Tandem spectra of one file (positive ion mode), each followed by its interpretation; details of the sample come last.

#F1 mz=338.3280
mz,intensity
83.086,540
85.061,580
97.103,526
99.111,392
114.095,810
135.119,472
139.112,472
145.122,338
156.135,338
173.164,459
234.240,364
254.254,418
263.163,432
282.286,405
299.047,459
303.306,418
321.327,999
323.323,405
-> No confident match or formula. Retention 538 s.

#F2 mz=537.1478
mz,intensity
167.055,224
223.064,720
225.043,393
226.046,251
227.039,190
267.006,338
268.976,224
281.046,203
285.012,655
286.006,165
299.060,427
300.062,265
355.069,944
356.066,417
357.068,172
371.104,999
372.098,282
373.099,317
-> Likely siloxane background ion. Confidence 0.95. Retention 447 s.

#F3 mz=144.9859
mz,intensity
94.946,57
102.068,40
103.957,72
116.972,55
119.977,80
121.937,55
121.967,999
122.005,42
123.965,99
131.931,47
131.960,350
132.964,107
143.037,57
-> Ion formula probably C5H2N2NaS+. Some main peaks are unassigned, so the spectrum may be mixed. Retention 538 s.

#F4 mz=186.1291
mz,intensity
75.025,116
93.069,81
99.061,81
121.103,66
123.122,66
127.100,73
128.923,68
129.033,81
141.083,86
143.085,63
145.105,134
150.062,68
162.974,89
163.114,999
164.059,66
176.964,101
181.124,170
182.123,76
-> Not annotated. Retention 227 s.

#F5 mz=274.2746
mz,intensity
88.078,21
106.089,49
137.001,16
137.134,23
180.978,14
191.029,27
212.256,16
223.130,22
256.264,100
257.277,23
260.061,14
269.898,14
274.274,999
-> Composition C16H36NO2+; not identified further. Retention 276 s.

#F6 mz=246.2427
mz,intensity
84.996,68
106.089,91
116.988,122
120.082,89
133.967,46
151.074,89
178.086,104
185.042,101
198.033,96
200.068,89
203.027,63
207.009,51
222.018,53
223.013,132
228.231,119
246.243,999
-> Ion formula probably C14H32NO2+. Retention 234 s.

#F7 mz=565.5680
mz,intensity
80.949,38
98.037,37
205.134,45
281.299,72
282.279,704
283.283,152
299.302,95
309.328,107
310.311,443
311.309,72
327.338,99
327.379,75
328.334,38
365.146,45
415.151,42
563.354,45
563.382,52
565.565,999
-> Ion formula probably C36H73N2O2+. Confidence 0.58. Retention 522 s.
Annotated peaks: m/z 565.565 C36H73N2O2+ (precursor); m/z 310.311 C20H40NO+; m/z 282.279 C18H36NO+
Possible structures for C36H72N2O2 [M+H]+ (probability): N-[2-(hexadecanoylamino)ethyl]octadecanamide, CCCCCCCCCCCCCCCCCC(=O)NCCNC(=O)CCCCCCCCCCCCCCC 22%; N-[4-(hexadecanoylamino)butyl]hexadecanamide, CCCCCCCCCCCCCCCC(=O)NCCCCNC(=O)CCCCCCCCCCCCCCC 5%; other 73%

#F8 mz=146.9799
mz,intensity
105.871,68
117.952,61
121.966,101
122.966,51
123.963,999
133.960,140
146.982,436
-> Likely inorganic or metal-containing ion. Confidence 0.80. Retention 533 s.

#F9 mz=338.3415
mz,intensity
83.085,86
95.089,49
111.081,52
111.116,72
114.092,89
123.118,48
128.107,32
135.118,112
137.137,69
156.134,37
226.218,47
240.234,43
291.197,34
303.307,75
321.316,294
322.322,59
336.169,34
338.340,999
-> Composition C22H44NO+; not identified further. Retention 491 s.

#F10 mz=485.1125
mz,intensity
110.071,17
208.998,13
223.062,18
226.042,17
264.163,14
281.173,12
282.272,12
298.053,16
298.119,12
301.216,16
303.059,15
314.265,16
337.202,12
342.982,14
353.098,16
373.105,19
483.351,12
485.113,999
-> Ion formula probably C23H21F3N2NaO3S+. Another ion of the same compound would help confirm this. Retention 409 s.

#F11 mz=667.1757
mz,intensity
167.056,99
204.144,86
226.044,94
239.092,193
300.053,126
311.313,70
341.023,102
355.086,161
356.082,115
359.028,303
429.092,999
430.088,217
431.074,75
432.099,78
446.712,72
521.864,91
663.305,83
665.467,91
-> Likely siloxane background ion. A better scan would help confirm this. Confidence 0.93. Retention 507 s.

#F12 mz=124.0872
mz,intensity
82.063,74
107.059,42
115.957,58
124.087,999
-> Ion C6H10N3+, likely [M+H]+ of C6H9N3; structure open. Retention 439 s.

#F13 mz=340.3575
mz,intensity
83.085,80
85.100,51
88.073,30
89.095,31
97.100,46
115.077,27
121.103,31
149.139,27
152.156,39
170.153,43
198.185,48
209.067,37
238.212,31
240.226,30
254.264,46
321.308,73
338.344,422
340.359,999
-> No confident match or formula. Retention 524 s.

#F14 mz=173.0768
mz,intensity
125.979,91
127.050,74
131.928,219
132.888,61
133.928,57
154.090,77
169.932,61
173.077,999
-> Likely inorganic or metal-containing ion. A better scan would help confirm this. Confidence 0.67. Retention 400 s.

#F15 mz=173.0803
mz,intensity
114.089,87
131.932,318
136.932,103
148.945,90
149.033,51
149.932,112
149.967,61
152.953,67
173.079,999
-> Likely inorganic or metal-containing ion. A better scan would help confirm this. Confidence 0.78. Retention 432 s.

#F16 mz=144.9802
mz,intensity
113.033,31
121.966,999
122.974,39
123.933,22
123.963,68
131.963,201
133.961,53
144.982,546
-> Likely inorganic or metal-containing ion. Confidence 0.80. Retention 536 s.

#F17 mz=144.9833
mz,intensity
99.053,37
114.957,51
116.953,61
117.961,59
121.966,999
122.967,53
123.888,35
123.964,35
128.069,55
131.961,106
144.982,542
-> Likely inorganic or metal-containing ion. Confidence 0.80. Retention 512 s.

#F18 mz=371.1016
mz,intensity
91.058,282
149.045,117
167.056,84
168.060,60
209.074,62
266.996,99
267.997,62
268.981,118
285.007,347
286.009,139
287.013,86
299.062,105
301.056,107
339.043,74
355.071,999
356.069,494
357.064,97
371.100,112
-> Likely siloxane background ion. Confidence 0.95. Retention 446 s.

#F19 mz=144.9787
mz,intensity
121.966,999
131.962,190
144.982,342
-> Likely inorganic or metal-containing ion. A better scan would help confirm this. Confidence 0.76. Retention 542 s.

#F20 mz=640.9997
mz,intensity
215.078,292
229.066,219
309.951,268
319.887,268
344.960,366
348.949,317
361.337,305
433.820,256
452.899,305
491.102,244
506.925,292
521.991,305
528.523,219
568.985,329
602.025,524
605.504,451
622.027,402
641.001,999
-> Likely inorganic or metal-containing ion. Confidence 0.65. Retention 96 s.

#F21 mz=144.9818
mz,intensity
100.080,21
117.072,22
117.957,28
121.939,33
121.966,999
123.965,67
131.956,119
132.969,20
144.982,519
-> Likely inorganic or metal-containing ion. Confidence 0.80. Retention 541 s.

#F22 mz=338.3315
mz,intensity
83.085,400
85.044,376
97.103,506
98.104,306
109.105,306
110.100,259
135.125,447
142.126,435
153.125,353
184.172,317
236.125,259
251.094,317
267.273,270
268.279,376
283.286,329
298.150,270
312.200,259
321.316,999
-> No confident match or formula. Retention 541 s.

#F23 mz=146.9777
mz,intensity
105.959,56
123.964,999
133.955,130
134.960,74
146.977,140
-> Likely inorganic or metal-containing ion. A better scan would help confirm this. Confidence 0.78. Retention 535 s.

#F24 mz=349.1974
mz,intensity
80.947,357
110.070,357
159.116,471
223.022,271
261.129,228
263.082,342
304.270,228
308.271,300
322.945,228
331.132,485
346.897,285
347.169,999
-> Unknown. Retention 559 s.

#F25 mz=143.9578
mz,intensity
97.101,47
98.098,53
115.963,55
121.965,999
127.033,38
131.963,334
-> Likely inorganic or metal-containing ion. A better scan would help confirm this. Confidence 0.77. Retention 565 s.

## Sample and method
This injection: a blank or control run
